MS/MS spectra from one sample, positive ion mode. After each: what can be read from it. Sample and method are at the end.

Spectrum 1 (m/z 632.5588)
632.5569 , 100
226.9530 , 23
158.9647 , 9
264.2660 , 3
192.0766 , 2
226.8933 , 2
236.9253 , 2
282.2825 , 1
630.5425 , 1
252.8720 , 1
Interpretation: Reads as inorganic or metal-containing ion. Observed at 10.1 min.

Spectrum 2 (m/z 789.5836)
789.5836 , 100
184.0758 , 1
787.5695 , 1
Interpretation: Ion C46H82N2O6P+, likely [M+H]+ of C46H81N2O6P; structure open. A better scan would help confirm this. Observed at 9.5 min.
Assigned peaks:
  m/z 184.0758 C12H10NO+
  m/z 789.5836 precursor

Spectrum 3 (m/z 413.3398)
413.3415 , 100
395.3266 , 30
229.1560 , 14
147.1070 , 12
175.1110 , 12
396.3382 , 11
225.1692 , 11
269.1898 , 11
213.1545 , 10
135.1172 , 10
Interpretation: Best ion formula, uncertain: C28H45O2+. Observed at 8.0 min.

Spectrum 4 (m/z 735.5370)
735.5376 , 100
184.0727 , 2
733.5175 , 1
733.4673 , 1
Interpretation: A weak lead: SM 37:6;O2, C42H75N2O6P, [M+H]+. A better scan would help confirm this. Observed at 8.5 min.
Assigned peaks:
  m/z 184.0727 C5H15NO4P+
  m/z 735.5376 precursor

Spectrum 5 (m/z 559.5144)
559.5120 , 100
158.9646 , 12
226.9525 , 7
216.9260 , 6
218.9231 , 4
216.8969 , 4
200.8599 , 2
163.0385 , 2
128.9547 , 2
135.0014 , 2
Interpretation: Reads as inorganic or metal-containing ion. A better scan would help confirm this. Observed at 9.8 min.

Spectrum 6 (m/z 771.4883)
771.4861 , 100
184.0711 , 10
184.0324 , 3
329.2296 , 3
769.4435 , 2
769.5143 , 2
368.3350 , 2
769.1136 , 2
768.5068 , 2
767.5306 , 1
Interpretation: A weak lead: PS 34:5, C40H68NO10P, [M+NH4]+. Observed at 8.0 min.
Assigned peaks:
  m/z 184.0711 C5H15NO4P+
  m/z 329.2296 C18H33O5+
  m/z 771.4861 precursor

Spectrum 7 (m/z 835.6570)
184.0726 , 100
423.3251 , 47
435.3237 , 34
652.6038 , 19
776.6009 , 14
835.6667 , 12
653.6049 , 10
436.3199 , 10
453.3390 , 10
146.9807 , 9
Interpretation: Best ion formula, uncertain: C47H93N2NaO6P+. A better scan would help confirm this. Observed at 8.0 min.

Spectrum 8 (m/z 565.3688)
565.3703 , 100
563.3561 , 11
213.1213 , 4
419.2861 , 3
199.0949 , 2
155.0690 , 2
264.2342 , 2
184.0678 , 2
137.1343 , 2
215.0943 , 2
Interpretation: Not annotated. Observed at 7.2 min.

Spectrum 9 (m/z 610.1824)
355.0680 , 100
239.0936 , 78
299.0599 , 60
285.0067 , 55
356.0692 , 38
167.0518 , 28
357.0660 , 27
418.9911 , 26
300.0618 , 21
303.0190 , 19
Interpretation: Reads as siloxane background ion. A better scan would help confirm this. Observed at 9.7 min.

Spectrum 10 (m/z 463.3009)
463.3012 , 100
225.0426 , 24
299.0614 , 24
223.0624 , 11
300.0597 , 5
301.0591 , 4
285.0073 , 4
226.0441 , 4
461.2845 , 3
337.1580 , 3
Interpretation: Reads as siloxane background ion. Observed at 7.1 min.

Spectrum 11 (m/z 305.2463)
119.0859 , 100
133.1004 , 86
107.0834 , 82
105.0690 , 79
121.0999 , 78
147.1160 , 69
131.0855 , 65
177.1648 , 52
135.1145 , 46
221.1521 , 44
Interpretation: Fragments with one fitting formula: 131.0855 C10H11+, 119.0859 C9H11+. Observed at 7.2 min.

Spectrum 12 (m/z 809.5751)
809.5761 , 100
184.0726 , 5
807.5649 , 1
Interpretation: Best ion formula, uncertain: C45H82N2O8P+. A better scan would help confirm this. Observed at 8.3 min.
Assigned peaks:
  m/z 184.0726 C5H15NO4P+
  m/z 809.5761 precursor

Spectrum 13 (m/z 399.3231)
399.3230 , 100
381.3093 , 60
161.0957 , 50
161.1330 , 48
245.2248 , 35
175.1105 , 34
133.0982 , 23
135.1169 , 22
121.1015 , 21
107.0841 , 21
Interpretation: Ion formula C27H43O2+; adduct and structure open. Class: Steroids and steroid derivatives. Observed at 7.3 min.
Assigned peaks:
  m/z 107.0841 C8H11+
  m/z 121.1015 C9H13+
  m/z 135.1169 C10H15+
  m/z 161.0957 C11H13O+
  m/z 161.1330 C12H17+
  m/z 175.1105 C12H15O+
  m/z 245.2248 C18H29+
  m/z 399.3230 precursor
Possible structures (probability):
  CC(CCCC(C)(C)O)C1CCC2C3CC=C4CC(=O)C=CC4(C)C3CCC12C as [M+H]+: 0.29
  CC(C)C(O)CCC(C)C1CCC2C3C=CC4=CC(=O)CCC4(C)C3CCC12C as [M+H]+: 0.11
  9,10-seco-5,7,10(19),22-cholestatetraene-1,3-diol, C=C1C(=CC=C2CCCC3(C)C2CCC3C(C)C=CCC(C)C)CC(O)CC1O as [M+H]+: 0.06
  C=C(C)CCCC(C)C1CCC2C3C(O)CC4=CC(=O)CCC4(C)C3CCC12C as [M+H]+: 0.03
  7alpha,24-dihydroxycholest-4-en-3-one, CC(C)C(O)CCC(C)C1CCC2C3C(O)CC4=CC(=O)CCC4(C)C3CCC12C as [M+H-H2O]+: 0.03
  not listed: 0.48

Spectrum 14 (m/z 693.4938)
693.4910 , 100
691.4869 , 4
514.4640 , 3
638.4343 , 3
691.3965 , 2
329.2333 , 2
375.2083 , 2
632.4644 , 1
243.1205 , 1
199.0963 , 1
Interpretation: Best ion formula, uncertain: C38H70NaO9+. Another ion of the same compound would help confirm this. Observed at 8.0 min.

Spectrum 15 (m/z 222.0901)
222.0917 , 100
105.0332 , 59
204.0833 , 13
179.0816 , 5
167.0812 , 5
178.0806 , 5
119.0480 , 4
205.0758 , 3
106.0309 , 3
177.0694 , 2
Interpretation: Formula candidates: C15H12NO+, score 0.92. Top candidate: [M+H]+ of C15H11NO. Under C15H12NO+: main product ions: 119.0480 C8H7O+, 105.0332 C7H5O+. Observed at 6.9 min.

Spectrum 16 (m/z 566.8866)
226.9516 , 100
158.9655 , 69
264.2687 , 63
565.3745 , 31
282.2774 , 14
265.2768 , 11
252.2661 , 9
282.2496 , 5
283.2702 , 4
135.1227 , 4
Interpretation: Likely salt cluster ion: C8O8F12Na5+. A better scan would help confirm this. Observed at 10.0 min.

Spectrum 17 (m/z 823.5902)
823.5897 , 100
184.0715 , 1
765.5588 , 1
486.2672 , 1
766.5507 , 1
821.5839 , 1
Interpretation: Best ion formula, uncertain: C46H84N2O8P+. Observed at 8.5 min.
Assigned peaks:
  m/z 184.0715 C5H15NO4P+
  m/z 823.5897 precursor

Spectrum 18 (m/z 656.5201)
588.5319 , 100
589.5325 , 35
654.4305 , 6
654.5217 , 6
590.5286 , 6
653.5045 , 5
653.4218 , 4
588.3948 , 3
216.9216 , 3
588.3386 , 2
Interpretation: Reads as inorganic or metal-containing ion. Observed at 9.9 min.

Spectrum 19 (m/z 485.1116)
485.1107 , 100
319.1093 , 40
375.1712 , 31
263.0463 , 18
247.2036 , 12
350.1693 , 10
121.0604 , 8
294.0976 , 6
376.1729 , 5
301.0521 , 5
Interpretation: Best ion formula, uncertain: C23H21F3N2NaO3S+. Another ion of the same compound would help confirm this. Observed at 7.1 min.

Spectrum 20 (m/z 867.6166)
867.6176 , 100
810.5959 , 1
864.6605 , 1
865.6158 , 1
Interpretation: Best ion formula, uncertain: C48H88N2O9P+. A better scan would help confirm this. Observed at 8.6 min.

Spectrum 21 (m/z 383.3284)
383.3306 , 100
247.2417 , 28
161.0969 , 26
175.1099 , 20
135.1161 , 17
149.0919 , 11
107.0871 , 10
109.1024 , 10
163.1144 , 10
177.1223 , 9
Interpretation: Best ion formula, uncertain: C27H43O+. Observed at 9.0 min.

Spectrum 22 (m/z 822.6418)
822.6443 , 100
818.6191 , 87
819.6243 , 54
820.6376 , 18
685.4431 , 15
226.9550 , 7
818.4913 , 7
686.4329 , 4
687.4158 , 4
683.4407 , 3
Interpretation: Best ion formula, uncertain: C46H89NNaO9+. A better scan would help confirm this. Observed at 10.0 min.

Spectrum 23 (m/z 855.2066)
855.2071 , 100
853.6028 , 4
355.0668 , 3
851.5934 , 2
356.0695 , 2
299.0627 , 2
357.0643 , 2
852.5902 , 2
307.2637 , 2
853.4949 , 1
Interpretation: Best ion formula, uncertain: C42H40NaO18+. A better scan would help confirm this. Observed at 9.3 min.

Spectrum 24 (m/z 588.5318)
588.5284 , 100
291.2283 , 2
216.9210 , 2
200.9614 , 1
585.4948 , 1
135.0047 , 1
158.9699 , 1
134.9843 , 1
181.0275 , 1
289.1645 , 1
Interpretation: Reads as inorganic or metal-containing ion. A better scan would help confirm this. Observed at 9.9 min.

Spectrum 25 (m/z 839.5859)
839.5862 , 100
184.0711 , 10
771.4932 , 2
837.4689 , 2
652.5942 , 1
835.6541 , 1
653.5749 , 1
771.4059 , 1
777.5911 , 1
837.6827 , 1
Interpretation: Best ion formula, uncertain: C46H84N2O9P+. Observed at 8.1 min.
Assigned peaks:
  m/z 184.0711 C5H15NO4P+
  m/z 839.5862 precursor

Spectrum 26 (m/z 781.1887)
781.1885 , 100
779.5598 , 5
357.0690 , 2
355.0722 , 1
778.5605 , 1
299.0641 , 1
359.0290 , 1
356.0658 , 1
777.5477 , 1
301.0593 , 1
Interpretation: Reads as siloxane background ion. A better scan would help confirm this. Observed at 8.9 min.

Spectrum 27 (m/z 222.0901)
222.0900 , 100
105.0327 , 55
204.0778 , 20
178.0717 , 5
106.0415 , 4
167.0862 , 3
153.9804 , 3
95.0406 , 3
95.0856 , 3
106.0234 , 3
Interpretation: Ion formula C15H12NO+; adduct and structure open. A better scan would help confirm this. Observed at 9.1 min.
Assigned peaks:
  m/z 105.0327 C7H5O+
  m/z 167.0862 C13H11+ (C2HNO lost)
  m/z 222.0900 precursor

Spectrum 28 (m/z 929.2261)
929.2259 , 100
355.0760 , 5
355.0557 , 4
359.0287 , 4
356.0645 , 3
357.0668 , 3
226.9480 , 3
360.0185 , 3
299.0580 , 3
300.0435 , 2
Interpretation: Reads as siloxane background ion. A better scan would help confirm this. Observed at 9.7 min.

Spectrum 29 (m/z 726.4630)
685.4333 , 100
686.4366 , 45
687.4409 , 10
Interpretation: Best ion formula, uncertain: C32H74NO12P2+. Another ion of the same compound would help confirm this. Observed at 9.8 min.

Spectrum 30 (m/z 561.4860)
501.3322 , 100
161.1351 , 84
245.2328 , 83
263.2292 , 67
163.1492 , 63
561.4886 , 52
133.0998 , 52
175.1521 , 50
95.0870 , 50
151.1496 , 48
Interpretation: Best ion formula, uncertain: C36H65O4+. Much of the strong signal is not assigned to this ion. Observed at 7.2 min.

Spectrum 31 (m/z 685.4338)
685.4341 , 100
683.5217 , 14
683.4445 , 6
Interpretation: Best ion formula, uncertain: C42H63NaO4P+. Another ion of the same compound would help confirm this. Observed at 9.7 min.

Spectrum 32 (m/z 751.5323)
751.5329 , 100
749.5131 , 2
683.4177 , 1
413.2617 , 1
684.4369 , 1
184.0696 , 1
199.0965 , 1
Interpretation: Best ion formula, uncertain: C42H76N2O7P+. A better scan would help confirm this. Observed at 8.1 min.

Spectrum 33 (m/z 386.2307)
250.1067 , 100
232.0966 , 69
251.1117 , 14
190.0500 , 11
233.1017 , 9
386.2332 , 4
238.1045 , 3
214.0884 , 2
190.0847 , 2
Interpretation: Best ion formula, uncertain: C23H32NO4+. Observed at 7.1 min.
Assigned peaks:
  m/z 190.0500 C10H8NO3+
  m/z 232.0966 C13H14NO3+
  m/z 250.1067 C13H16NO4+
  m/z 386.2332 precursor

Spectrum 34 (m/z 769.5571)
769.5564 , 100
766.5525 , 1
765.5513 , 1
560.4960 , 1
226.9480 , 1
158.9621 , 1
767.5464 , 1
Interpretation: Best ion formula, uncertain: C43H79NO8P+. The selected precursor is its M+1 isotope peak. Observed at 9.3 min.

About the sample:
Source given for the study: animalia
Instrument: maXis
Preparation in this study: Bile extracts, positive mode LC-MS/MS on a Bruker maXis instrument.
Method: positive mode LC-MS/MS, maXis
Material: bile
Title: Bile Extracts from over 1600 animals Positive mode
Keywords: Bile Acids, Animals, Bile Salts
